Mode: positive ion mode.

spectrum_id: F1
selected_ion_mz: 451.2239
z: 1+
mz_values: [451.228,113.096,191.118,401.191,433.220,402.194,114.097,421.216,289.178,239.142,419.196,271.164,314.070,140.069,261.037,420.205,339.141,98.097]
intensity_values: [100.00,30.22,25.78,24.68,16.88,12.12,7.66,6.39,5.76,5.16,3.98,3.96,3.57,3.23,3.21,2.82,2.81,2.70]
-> Precursor loses CH2O to 421.216, C6H12O6 to 271.164. Small ions: 98.097 C6H12N+. No confident formula. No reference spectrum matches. Eluted at 8.3 min.

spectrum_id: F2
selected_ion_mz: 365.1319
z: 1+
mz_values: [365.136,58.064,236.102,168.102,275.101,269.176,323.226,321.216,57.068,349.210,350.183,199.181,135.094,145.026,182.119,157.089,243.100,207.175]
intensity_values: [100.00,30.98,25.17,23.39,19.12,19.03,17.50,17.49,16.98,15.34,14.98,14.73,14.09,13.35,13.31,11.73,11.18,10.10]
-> Small ions: 58.064 C3H8N+. No confident formula. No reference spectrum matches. Eluted at 8.4 min.

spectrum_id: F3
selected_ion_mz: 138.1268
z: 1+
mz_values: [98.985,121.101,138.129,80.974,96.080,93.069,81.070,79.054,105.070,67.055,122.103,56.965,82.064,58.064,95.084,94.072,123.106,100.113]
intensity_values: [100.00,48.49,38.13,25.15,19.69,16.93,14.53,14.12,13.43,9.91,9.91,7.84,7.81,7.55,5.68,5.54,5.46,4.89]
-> Likely formula C9H15N ([M+H]+, ion C9H16N+). Eluted at 8.4 min.

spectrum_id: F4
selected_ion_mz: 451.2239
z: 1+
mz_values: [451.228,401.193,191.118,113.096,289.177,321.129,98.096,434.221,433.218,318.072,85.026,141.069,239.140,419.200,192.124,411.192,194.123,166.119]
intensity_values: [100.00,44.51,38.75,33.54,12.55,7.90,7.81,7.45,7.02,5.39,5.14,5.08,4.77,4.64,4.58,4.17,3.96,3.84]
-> Precursor loses H2O to 433.218, CH4O to 419.200, C6H10O5 to 289.177. Small ions: 113.096 C7H13O+, 98.096 C6H12N+. No confident formula. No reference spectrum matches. Eluted at 8.5 min.

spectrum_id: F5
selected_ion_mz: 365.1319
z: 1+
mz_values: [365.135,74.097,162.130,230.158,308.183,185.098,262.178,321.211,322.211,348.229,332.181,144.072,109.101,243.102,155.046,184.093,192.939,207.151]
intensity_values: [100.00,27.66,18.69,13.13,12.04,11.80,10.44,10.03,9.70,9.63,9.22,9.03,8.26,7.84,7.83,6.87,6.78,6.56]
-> Small ions: 109.101 C8H13+, 74.097 C4H12N+. No confident formula. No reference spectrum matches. Eluted at 8.5 min.

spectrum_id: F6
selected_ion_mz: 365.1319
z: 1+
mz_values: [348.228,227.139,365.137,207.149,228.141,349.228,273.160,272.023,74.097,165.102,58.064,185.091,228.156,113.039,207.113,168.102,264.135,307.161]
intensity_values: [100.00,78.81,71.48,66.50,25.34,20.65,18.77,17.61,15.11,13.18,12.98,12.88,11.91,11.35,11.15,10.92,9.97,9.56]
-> Small ions: 113.039 C9H5+, 74.097 C4H12N+. No confident formula. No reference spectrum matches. Eluted at 8.5 min.

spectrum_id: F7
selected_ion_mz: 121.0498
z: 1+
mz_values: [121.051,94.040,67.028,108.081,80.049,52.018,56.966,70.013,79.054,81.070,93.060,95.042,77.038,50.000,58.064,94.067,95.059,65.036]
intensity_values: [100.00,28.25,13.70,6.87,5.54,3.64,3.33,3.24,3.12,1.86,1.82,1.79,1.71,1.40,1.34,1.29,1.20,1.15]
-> Likely formula C5H4N4 ([M+H]+, ion C5H5N4+). The call may need more than this one scan. Estimated probability 0.70. Eluted at 8.5 min.
Possible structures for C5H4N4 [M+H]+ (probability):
Purine, c1ncc2nc[nH]c2n1 (0.51)
other (0.49)
Assigned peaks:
m/z 52.018 C3H2N+
m/z 67.028 C3H3N2+
m/z 94.040 C4H4N3+
m/z 121.051 precursor

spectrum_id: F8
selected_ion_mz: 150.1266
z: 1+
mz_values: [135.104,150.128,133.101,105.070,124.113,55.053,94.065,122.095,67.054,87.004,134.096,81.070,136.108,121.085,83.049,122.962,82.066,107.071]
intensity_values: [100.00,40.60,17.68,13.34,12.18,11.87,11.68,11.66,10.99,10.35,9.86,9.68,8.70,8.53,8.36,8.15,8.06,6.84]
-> Composition C10H16N+; not identified further. This scan alone may not settle the call. Estimated probability 0.97. Eluted at 8.6 min.
Assigned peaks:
m/z 67.054 C5H7+
m/z 81.070 C6H9+
m/z 82.066 C5H8N+
m/z 94.065 C6H8N+
m/z 105.070 C8H9+
m/z 124.113 C8H14N+
m/z 133.101 C10H13+
m/z 134.096 C9H12N+
m/z 135.104 C9H13N+•
m/z 150.128 precursor

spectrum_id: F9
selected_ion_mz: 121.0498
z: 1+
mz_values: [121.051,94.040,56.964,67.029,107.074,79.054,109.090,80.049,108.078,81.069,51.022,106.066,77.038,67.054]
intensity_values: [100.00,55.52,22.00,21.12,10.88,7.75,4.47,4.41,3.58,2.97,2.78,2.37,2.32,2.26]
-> Tentative composition C5H5N4+. The call may need more than this one scan. Estimated probability 0.75. Eluted at 8.6 min.
Possible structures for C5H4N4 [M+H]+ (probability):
Purine, c1ncc2nc[nH]c2n1 (0.50)
2-(1H-azirin-2-yl)-1,3,5-triazine, C1=C(c2ncncn2)N1 (0.04)
1H-pyrrolo[2,3-d]imidazol-5-imine, N=C1C=c2[nH]cnc2=N1 (0.04)
2,4,7,8-tetrazabicyclo[4.2.1]nona-1(8),2,4,6(9)-tetraene, C1=NC=Nc2cc1[nH]n2 (0.03)
other (0.39)
Assigned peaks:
m/z 67.029 C3H3N2+
m/z 94.040 C4H4N3+
m/z 121.051 precursor

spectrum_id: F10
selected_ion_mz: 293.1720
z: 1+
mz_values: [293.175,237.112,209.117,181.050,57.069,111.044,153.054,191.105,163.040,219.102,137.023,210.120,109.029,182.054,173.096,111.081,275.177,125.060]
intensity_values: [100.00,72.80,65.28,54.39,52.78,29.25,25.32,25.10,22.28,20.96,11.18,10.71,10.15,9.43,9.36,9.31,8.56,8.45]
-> Precursor loses C4H8 to 237.112. Candidate ion formulas, none certain: C17H25O4+ (score 0.73, explains 72%). The first would be C17H24O4 as [M+H]+. If C17H25O4+: fragments: 237.112 C13H17O4+, 219.102 C13H15O3+, 209.117 C12H17O3+, 181.050 C9H9O4+, 173.096 C12H13O+, 153.054 C8H9O3+, 137.023 C7H5O3+, 125.060 C7H9O2+, 111.081 C7H11O+, 111.044 C6H7O2+, 109.029 C6H5O2+, 57.069 C4H9+. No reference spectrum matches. Eluted at 8.6 min.

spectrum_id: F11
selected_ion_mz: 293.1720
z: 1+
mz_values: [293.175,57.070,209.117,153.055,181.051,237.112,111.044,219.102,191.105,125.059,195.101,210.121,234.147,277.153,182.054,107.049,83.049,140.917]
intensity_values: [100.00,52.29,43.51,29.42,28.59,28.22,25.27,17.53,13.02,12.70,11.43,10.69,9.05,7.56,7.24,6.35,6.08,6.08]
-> Precursor loses C4H8 to 237.112. Candidate ion formulas, none certain: C17H25O4+ (score 0.64, explains 66%). The first would be C17H24O4 as [M+H]+. If C17H25O4+: peaks explained: 237.112 C13H17O4+, 219.102 C13H15O3+, 209.117 C12H17O3+, 195.101 C11H15O3+, 153.055 C8H9O3+, 125.059 C7H9O2+, 111.044 C6H7O2+, 107.049 C7H7O+, 83.049 C5H7O+, 57.070 C4H9+. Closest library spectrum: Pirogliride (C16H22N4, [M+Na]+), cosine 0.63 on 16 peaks; too weak to name it. Eluted at 8.7 min.

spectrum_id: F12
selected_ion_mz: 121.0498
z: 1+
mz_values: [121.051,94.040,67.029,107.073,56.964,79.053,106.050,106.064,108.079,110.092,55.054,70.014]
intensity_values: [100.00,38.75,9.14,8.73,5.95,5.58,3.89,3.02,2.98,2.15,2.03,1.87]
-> Likely formula C5H4N4 ([M+H]+, ion C5H5N4+). The call may need more than this one scan. Estimated probability 0.70. Eluted at 8.7 min.
Possible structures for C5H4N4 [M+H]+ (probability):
Purine, c1ncc2nc[nH]c2n1 (0.27)
1H-pyrrolo[2,3-d]imidazol-5-imine, N=C1C=c2[nH]cnc2=N1 (0.04)
2-(1H-azirin-2-yl)-1,3,5-triazine, C1=C(c2ncncn2)N1 (0.03)
2,4,7,8-tetrazabicyclo[4.2.1]nona-1(8),2,4,6(9)-tetraene, C1=NC=Nc2cc1[nH]n2 (0.03)
other (0.63)
Assigned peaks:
m/z 67.029 C3H3N2+
m/z 94.040 C4H4N3+
m/z 121.051 precursor

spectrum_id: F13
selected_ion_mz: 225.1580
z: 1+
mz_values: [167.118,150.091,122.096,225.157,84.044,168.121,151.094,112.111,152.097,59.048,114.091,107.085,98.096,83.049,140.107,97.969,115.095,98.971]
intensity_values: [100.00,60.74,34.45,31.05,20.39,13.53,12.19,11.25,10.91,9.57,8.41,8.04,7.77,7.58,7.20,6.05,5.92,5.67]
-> Tentative composition C12H21N2O2+. Estimated probability 0.83. Eluted at 8.7 min.
Assigned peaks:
m/z 59.048 C3H7O+
m/z 83.049 C5H7O+
m/z 84.044 C4H6NO+
m/z 98.096 C6H12N+
m/z 107.085 C8H11+
m/z 114.091 C6H12NO+
m/z 122.096 C8H12N+
m/z 140.107 C8H14NO+
m/z 150.091 C9H12NO+
m/z 167.118 C9H15N2O+

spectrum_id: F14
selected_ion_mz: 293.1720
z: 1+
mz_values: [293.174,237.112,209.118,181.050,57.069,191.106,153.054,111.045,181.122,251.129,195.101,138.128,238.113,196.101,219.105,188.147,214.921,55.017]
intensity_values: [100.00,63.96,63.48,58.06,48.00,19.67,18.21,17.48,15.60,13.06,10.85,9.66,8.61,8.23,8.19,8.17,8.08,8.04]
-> Precursor loses C4H8 to 237.112. Small ions: 138.128 C9H16N+, 111.045 C6H7O2+, 57.069 C4H9+. No confident formula. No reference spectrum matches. Eluted at 8.7 min.

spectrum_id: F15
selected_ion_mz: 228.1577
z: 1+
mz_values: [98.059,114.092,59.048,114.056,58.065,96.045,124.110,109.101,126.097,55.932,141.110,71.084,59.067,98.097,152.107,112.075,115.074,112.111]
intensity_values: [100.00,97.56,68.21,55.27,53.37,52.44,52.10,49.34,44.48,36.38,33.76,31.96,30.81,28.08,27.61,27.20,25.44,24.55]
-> Likely formula C12H21NO3 ([M+H]+, ion C12H22NO3+). Eluted at 8.7 min.

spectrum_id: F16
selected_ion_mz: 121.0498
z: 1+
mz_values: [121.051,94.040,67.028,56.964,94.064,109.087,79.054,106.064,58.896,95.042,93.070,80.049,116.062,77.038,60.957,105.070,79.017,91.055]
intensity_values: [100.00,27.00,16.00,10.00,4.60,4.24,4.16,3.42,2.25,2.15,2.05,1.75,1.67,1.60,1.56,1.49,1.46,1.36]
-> Likely formula C5H4N4 ([M+H]+, ion C5H5N4+). The call may need more than this one scan. Estimated probability 0.70. Eluted at 8.7 min.
Possible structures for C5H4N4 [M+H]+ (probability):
Purine, c1ncc2nc[nH]c2n1 (0.51)
other (0.49)
Assigned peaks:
m/z 67.028 C3H3N2+
m/z 94.040 C4H4N3+
m/z 121.051 precursor

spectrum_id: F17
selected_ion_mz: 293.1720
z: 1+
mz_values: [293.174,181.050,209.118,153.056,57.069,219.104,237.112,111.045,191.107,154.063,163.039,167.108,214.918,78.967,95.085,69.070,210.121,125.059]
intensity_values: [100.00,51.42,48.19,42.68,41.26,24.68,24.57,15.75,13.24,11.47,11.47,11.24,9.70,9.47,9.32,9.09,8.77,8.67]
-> Precursor loses C4H8 to 237.112. Candidate ion formulas, none certain: C17H25O4+ (score 0.64, explains 75%). The first would be C17H24O4 as [M+H]+. If C17H25O4+: fragment formulas: 237.112 C13H17O4+, 209.118 C12H17O3+, 191.107 C12H15O2+, 181.050 C9H9O4+, 163.039 C9H7O3+, 153.056 C8H9O3+, 125.059 C7H9O2+, 111.045 C6H7O2+, 95.085 C7H11+, 69.070 C5H9+, 57.069 C4H9+. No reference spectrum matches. Eluted at 8.7 min.

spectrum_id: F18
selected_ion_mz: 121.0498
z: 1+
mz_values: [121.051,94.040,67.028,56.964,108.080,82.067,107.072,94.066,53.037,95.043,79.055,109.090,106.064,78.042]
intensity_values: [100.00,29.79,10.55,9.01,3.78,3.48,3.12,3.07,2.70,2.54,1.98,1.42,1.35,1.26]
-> Tentative composition C5H5N4+. The call may need more than this one scan. Estimated probability 0.82. Eluted at 8.7 min.
Possible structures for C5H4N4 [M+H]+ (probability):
Purine, c1ncc2nc[nH]c2n1 (0.40)
2,4,7,8-tetrazabicyclo[4.2.1]nona-1(8),2,4,6(9)-tetraene, C1=NC=Nc2cc1[nH]n2 (0.08)
2-(1H-azirin-2-yl)-1,3,5-triazine, C1=C(c2ncncn2)N1 (0.03)
other (0.49)
Assigned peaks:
m/z 67.028 C3H3N2+
m/z 94.040 C4H4N3+
m/z 121.051 precursor

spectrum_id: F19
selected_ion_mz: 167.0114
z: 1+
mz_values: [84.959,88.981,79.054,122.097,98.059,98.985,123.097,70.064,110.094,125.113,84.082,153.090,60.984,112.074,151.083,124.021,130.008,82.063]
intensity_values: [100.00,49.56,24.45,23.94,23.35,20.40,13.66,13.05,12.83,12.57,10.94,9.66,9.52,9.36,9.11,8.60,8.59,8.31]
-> Likely inorganic or metal-containing ion. This scan alone may not settle the call. Estimated probability 0.78. Eluted at 8.8 min.

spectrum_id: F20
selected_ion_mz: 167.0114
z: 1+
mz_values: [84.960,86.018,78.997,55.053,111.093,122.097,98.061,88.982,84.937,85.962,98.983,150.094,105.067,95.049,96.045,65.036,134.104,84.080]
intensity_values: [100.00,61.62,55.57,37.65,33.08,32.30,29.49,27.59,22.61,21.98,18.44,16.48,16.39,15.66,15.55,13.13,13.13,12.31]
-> Likely inorganic or metal-containing ion. This scan alone may not settle the call. Estimated probability 0.78. Eluted at 8.8 min.

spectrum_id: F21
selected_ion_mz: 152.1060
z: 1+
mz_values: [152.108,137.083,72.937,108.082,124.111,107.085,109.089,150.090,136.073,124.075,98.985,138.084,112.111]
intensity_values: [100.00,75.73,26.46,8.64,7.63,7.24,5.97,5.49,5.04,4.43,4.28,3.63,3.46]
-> Likely formula C9H13NO ([M+H]+, ion C9H14NO+). Estimated probability 0.85. Eluted at 8.8 min.
Assigned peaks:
m/z 107.085 C8H11+
m/z 108.082 C7H10N+
m/z 124.075 C7H10NO+
m/z 124.111 C8H14N+
m/z 137.083 C8H11NO+•
m/z 152.108 precursor

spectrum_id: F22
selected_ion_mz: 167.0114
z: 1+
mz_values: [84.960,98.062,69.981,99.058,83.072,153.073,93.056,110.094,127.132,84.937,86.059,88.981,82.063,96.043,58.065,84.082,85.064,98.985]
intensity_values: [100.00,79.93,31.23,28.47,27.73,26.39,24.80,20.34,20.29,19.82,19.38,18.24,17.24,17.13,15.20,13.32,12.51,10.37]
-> Likely inorganic or metal-containing ion. This scan alone may not settle the call. Estimated probability 0.78. Eluted at 8.8 min.

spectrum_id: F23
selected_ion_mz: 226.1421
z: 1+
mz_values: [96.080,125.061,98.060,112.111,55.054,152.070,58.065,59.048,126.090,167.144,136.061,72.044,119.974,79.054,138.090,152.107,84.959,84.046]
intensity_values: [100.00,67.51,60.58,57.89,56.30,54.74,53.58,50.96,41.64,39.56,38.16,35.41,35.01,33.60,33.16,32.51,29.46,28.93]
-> Small ions: 98.060 C5H8NO+, 79.054 C6H7+, 72.044 C3H6NO+, 58.065 C3H8N+, 55.054 C4H7+. No confident formula. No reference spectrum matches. Eluted at 8.9 min.

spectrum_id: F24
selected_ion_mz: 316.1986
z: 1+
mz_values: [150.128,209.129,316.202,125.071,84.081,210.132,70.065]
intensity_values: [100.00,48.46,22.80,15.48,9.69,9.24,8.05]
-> Candidate ion formulas, none certain: C18H26N3O2+ (score 0.73, explains 78%). The first would be C18H25N3O2 as [M+H]+. If C18H26N3O2+: assigned ions: 209.129 C11H17N2O2+, 150.128 C10H16N+, 125.071 C6H9N2O+, 84.081 C5H10N+, 70.065 C4H8N+. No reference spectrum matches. Eluted at 9.0 min.

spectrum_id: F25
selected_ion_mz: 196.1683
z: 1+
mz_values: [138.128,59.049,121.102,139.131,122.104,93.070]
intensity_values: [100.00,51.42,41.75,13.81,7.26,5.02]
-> Likely formula C12H21NO ([M+H]+, ion C12H22NO+). Estimated probability 0.78. Eluted at 9.0 min.
Assigned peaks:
m/z 59.049 C3H7O+
m/z 93.070 C7H9+
m/z 121.102 C9H13+
m/z 138.128 C9H16N+

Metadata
Source: Streptomyces sp.
Strain: CBMAI 2043
Material: mycelium
Title: Endophytic Streptomyces sp. CBMAI 2043
Repository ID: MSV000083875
